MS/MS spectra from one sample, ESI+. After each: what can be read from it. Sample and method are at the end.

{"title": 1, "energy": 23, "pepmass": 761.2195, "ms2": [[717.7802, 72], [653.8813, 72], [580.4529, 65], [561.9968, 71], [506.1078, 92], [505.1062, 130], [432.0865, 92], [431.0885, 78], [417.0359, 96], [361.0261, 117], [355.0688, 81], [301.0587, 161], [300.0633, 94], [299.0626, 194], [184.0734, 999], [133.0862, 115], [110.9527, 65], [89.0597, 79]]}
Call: No annotation. Elutes at 26.8 min.

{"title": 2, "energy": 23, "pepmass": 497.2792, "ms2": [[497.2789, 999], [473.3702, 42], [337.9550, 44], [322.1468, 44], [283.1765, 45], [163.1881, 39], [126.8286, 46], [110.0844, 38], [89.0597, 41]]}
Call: Best ion formula, uncertain: C28H43NaO4P+. This ion alone may not settle the call. Elutes at 26.8 min.

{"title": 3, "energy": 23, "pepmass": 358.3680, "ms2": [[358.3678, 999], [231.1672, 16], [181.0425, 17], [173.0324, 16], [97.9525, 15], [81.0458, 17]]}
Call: Best ion formula, uncertain: C22H48NO2+. The spectrum may be mixed. Elutes at 26.8 min.

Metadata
Organism or sample type: Homo sapiens
Acquired on: Thermo Orbitrap Exploris 240
This injection: material: cultured fibroblast cells; time: 72 hours post infection; treatment: HCMV infection (TB40/E-GFP); strain: HFF-hTERT fibroblasts; sample source: Primary human fibroblast cells (HFF)
Dataset: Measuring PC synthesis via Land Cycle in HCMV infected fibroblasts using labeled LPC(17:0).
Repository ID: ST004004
